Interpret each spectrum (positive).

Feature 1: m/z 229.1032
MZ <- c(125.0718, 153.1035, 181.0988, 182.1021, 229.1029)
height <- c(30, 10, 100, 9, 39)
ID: Best ion formula, uncertain: C10H17N2O2S+. RT = 1.9 min

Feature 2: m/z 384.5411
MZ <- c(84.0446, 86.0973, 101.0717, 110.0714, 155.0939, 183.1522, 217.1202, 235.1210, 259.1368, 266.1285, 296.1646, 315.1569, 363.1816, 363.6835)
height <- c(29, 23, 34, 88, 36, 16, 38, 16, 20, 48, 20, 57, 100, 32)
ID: Fragments with one fitting formula: 101.0717 C4H9N2O+, 86.0973 C5H12N+, 84.0446 C4H6NO+. Commonly read as 86.0973 (leucine or isoleucine immonium), 84.0446 (glutamate or glutamine fragment), though other structures fit. Formula: undetermined. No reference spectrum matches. RT = 1.9 min

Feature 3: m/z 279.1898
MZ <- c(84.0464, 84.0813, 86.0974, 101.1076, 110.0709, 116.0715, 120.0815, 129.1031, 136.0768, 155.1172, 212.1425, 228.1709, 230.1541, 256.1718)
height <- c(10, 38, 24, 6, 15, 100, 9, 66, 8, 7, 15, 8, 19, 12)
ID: Fragments with one fitting formula: 129.1031 C6H13N2O+, 116.0715 C5H10NO2+, 101.1076 C5H13N2+, 86.0974 C5H12N+, 84.0813 C5H10N+. Commonly read as 86.0974 (leucine or isoleucine immonium), 84.0813 (lysine or pipecolate immonium), though other structures fit. Formula: undetermined. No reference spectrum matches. RT = 1.9 min

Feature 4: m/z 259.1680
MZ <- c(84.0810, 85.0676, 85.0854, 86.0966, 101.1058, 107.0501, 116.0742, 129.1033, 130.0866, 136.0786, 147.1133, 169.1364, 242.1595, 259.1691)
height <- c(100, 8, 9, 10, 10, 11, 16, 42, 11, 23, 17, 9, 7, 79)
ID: Fragments with one fitting formula: 129.1033 C6H13N2O+, 101.1058 C5H13N2+, 86.0966 C5H12N+, 84.0810 C5H10N+. Commonly read as 84.0810 (lysine or pipecolate immonium), though other structures fit. Formula: undetermined. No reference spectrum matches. RT = 1.9 min

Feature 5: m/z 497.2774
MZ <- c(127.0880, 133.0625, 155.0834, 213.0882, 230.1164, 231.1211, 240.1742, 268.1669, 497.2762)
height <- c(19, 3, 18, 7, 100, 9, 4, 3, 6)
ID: Tentatively CCC(C)C(NC(=O)C1CCCN1C(=O)CN)C(=O)N1CCCC1C(=O)NC(CC(N)=O)C(=O)O or a related isomer (C22H36N6O7, [M+H]+). Confidence 0.52. RT = 1.9 min.
Possible structures for C22H36N6O7 [M+H]+ (probability): CCC(C)C(NC(=O)C1CCCN1C(=O)CN)C(=O)N1CCCC1C(=O)NC(CC(N)=O)C(=O)O: 0.30; CC(C)CC(NC(=O)C1CCCN1C(=O)CN)C(=O)N1CCCC1C(=O)NC(CC(N)=O)C(=O)O (in silico): 0.10; none of these: 0.60
Fragment ions: 497.2762 = C22H37N6O7+ (precursor); 240.1742 = C17H22N+; 230.1164 = C14H16NO2+

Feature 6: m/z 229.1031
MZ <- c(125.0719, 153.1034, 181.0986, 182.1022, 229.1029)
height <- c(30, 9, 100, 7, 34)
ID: Best ion formula, uncertain: C10H17N2O2S+. RT = 1.9 min

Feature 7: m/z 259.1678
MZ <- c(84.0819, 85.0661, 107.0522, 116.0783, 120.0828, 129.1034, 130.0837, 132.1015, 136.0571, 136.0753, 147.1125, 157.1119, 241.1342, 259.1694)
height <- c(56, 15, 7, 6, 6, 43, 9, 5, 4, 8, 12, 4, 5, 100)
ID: Fragments with one fitting formula: 129.1034 C6H13N2O+, 85.0661 C5H9O+, 84.0819 C5H10N+. Commonly read as 84.0819 (lysine or pipecolate immonium), though other structures fit. Tentative formulas, best first: C12H23N2O4+ (57% of fragment height). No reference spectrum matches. RT = 1.9 min

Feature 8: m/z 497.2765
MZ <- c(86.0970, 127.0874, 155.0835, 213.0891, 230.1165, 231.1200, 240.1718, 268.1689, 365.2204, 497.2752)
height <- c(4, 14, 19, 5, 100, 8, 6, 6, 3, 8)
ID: Tentatively CCC(C)C(NC(=O)C1CCCN1C(=O)CN)C(=O)N1CCCC1C(=O)NC(CC(N)=O)C(=O)O or a related isomer (C22H36N6O7, [M+H]+). Confidence 0.52. RT = 1.9 min.
Possible structures for C22H36N6O7 [M+H]+ (probability): CCC(C)C(NC(=O)C1CCCN1C(=O)CN)C(=O)N1CCCC1C(=O)NC(CC(N)=O)C(=O)O: 0.30; CC(C)CC(NC(=O)C1CCCN1C(=O)CN)C(=O)N1CCCC1C(=O)NC(CC(N)=O)C(=O)O (in silico): 0.10; none of these: 0.60
Fragment ions: 497.2752 = C22H37N6O7+ (precursor); 268.1689 = C18H22NO+; 230.1165 = C14H16NO2+; 155.0835 = C12H11+; 127.0874 = C6H11N2O+; 86.0970 = C5H12N+

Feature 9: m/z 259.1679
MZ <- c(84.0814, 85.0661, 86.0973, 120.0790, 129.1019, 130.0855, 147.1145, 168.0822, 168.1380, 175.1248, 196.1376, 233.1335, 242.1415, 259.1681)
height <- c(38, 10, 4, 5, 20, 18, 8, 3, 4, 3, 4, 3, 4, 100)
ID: Neutral losses: NH3 to 242.1415. Fragments with one fitting formula: 86.0973 C5H12N+, 85.0661 C5H9O+, 84.0814 C5H10N+. Commonly read as 84.0814 (lysine or pipecolate immonium), though other structures fit. Tentative formulas, best first: C12H23N2O4+ (55% of fragment height). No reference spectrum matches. RT = 1.9 min

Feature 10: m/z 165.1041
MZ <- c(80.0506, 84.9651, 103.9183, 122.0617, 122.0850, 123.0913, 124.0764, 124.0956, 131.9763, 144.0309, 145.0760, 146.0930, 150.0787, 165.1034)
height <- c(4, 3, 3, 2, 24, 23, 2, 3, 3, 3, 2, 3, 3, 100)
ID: Ion C9H13N2O+, likely [M+H]+ of C9H12N2O; structure open. This scan alone may not settle the call. Confidence 0.92. RT = 1.9 min.
Fragment ions: 165.1034 = C9H13N2O+ (precursor); 124.0764 = C7H10NO+ (C2H3N lost); 123.0913 = C7H11N2+ (C2H2O lost); 80.0506 = C5H6N+ (C4H7NO lost)

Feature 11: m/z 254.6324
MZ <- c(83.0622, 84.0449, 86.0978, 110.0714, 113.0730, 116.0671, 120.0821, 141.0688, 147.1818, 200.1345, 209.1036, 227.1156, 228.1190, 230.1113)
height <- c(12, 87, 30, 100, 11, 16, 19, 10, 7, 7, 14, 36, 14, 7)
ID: Formula: undetermined. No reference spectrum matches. RT = 1.9 min

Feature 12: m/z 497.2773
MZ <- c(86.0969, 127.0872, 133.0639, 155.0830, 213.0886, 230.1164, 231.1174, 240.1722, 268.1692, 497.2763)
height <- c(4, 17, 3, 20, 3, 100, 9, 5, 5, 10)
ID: Tentatively CCC(C)C(NC(=O)C1CCCN1C(=O)CN)C(=O)N1CCCC1C(=O)NC(CC(N)=O)C(=O)O or a related isomer (C22H36N6O7, [M+H]+). Confidence 0.52. RT = 1.9 min.
Possible structures for C22H36N6O7 [M+H]+ (probability): CCC(C)C(NC(=O)C1CCCN1C(=O)CN)C(=O)N1CCCC1C(=O)NC(CC(N)=O)C(=O)O: 0.30; CC(C)CC(NC(=O)C1CCCN1C(=O)CN)C(=O)N1CCCC1C(=O)NC(CC(N)=O)C(=O)O (in silico): 0.10; none of these: 0.60
Fragment ions: 497.2763 = C22H37N6O7+ (precursor); 268.1692 = C18H22NO+; 230.1164 = C14H16NO2+; 127.0872 = C6H11N2O+; 86.0969 = C5H12N+

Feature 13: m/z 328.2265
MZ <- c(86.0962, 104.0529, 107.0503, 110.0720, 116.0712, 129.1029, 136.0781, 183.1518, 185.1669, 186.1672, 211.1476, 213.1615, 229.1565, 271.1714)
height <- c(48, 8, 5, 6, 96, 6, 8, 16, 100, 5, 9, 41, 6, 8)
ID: The ion is C16H30N3O4+. This scan alone may not settle the call. RT = 2.0 min

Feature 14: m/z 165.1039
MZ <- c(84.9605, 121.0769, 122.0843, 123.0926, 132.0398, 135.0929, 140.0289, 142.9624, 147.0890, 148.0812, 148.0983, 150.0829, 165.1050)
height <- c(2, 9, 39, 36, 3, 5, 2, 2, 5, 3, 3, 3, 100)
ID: Neutral losses: CH2O to 135.0929, C2H2O to 123.0926. Tentative formulas, best first: C9H13N2O+ (62% of fragment height). The first would be C9H12N2O as [M+H]+. If C9H13N2O+: assigned ions: 135.0929 C8H11N2+, 123.0926 C7H11N2+, 121.0769 C7H9N2+. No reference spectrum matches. RT = 2.0 min

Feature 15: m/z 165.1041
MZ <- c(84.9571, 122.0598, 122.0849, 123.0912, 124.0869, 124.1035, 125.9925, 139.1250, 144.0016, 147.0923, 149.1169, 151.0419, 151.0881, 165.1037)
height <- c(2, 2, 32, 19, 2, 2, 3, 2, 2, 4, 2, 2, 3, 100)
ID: Ion C9H13N2O+, likely [M+H]+ of C9H12N2O; structure open. This scan alone may not settle the call. Confidence 0.93. RT = 2.0 min.
Fragment ions: 165.1037 = C9H13N2O+ (precursor); 147.0923 = C9H11N2+ (H2O lost); 123.0912 = C7H11N2+ (C2H2O lost); 122.0598 = C7H8NO+ (C2H5N lost)

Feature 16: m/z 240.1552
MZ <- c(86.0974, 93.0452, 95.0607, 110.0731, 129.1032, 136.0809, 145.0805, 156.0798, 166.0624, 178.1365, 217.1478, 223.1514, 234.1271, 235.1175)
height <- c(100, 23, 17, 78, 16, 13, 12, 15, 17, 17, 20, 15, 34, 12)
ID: Fragments with one fitting formula: 95.0607 C5H7N2+, 86.0974 C5H12N+. Commonly read as 86.0974 (leucine or isoleucine immonium), though other structures fit. Formula: undetermined. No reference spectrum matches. RT = 2.0 min

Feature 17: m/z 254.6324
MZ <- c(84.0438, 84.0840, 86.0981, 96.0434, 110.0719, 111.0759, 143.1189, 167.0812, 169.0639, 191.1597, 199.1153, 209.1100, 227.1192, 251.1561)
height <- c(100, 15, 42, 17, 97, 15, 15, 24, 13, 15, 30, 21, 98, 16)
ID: Formula: undetermined. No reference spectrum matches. RT = 2.0 min

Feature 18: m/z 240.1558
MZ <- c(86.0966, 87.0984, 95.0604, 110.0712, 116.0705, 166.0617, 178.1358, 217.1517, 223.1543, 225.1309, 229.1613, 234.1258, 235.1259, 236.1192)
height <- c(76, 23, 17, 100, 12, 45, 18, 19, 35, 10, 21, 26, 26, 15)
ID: Fragments with one fitting formula: 116.0705 C5H10NO2+, 86.0966 C5H12N+. Commonly read as 86.0966 (leucine or isoleucine immonium), though other structures fit. Formula: undetermined. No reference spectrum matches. RT = 2.0 min

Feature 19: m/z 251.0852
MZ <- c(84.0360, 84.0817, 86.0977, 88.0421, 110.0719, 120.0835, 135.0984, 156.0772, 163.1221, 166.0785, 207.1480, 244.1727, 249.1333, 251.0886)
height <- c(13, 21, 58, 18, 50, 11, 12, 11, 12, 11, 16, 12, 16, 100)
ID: Fragments with one fitting formula: 86.0977 C5H12N+, 84.0817 C5H10N+. Commonly read as 86.0977 (leucine or isoleucine immonium), 84.0817 (lysine or pipecolate immonium), though other structures fit. Formula: undetermined. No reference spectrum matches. RT = 2.0 min

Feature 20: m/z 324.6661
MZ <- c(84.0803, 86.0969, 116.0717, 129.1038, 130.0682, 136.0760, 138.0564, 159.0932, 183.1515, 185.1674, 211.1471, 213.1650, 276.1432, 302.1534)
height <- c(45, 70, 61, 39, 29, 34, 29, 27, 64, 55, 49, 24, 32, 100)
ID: Fragments with one fitting formula: 116.0717 C5H10NO2+, 86.0969 C5H12N+, 84.0803 C5H10N+. Commonly read as 86.0969 (leucine or isoleucine immonium), 84.0803 (lysine or pipecolate immonium), though other structures fit. Formula: undetermined. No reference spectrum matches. RT = 2.0 min

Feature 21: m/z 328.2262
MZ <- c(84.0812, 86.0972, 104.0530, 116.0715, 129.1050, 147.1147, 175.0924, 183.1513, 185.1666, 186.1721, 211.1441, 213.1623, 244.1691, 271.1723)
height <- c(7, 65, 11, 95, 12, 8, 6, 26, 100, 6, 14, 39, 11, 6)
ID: Best ion formula, uncertain: C16H30N3O4+. This scan alone may not settle the call. RT = 2.0 min

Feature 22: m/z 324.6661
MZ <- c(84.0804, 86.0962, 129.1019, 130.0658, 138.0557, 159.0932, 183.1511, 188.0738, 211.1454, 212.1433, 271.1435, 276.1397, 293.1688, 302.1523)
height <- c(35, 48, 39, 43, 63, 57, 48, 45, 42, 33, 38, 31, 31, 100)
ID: Fragments with one fitting formula: 86.0962 C5H12N+, 84.0804 C5H10N+. Commonly read as 86.0962 (leucine or isoleucine immonium), 84.0804 (lysine or pipecolate immonium), though other structures fit. Formula: undetermined. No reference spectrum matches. RT = 2.0 min

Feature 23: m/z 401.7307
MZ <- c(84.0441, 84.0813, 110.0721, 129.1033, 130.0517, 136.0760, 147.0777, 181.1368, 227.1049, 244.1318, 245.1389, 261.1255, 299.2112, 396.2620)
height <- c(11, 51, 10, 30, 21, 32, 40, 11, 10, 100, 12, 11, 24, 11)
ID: Fragments with one fitting formula: 129.1033 C6H13N2O+, 84.0813 C5H10N+. Commonly read as 84.0813 (lysine or pipecolate immonium), though other structures fit. Formula: undetermined. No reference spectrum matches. RT = 2.1 min

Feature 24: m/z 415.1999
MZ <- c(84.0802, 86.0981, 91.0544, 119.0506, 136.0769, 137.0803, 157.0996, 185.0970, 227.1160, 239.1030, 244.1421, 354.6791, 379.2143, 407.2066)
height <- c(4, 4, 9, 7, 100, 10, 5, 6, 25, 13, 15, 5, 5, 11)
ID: Fragments with one fitting formula: 91.0544 C7H7+. Tentative formulas, best first: C19H32N2O6P+ (77% of fragment height). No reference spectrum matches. RT = 2.1 min

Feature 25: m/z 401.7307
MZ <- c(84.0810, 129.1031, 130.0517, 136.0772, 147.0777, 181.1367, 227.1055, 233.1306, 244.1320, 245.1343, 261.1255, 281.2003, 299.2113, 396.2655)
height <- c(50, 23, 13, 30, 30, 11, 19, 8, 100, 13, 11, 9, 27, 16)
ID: Fragments with one fitting formula: 84.0810 C5H10N+. Commonly read as 84.0810 (lysine or pipecolate immonium), though other structures fit. Formula: undetermined. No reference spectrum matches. RT = 2.1 min

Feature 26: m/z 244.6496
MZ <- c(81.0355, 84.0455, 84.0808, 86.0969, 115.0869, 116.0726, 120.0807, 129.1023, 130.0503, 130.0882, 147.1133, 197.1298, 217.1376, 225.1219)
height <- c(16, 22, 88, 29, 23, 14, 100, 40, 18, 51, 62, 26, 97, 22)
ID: Formula: undetermined. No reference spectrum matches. RT = 2.1 min

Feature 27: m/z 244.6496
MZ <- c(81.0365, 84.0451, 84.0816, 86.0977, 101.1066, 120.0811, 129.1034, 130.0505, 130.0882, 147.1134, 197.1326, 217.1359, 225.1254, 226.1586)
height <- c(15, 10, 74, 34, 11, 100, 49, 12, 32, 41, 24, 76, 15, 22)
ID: Formula: undetermined. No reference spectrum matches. RT = 2.1 min

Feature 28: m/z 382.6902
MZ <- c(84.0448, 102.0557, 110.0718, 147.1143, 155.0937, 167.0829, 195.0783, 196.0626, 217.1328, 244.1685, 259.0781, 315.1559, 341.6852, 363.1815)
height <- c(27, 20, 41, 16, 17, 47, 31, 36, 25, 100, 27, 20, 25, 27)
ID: Fragments with one fitting formula: 102.0557 C4H8NO2+, 84.0448 C4H6NO+. Commonly read as 84.0448 (glutamate or glutamine fragment), though other structures fit. Formula: undetermined. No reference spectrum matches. RT = 2.1 min

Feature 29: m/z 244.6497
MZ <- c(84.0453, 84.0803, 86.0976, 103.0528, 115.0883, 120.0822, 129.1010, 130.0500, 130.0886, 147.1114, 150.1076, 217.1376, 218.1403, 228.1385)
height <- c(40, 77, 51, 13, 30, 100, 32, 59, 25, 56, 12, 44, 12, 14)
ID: Formula: undetermined. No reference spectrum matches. RT = 2.1 min

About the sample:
Sample origin: Lactococcus lactis
Acquired on: maXis 4G
Medium: tryptic soy broth
Material: culture supernatant
Extract: solid-phase extraction, methanol eluate
Project: AMG Bloom Attack
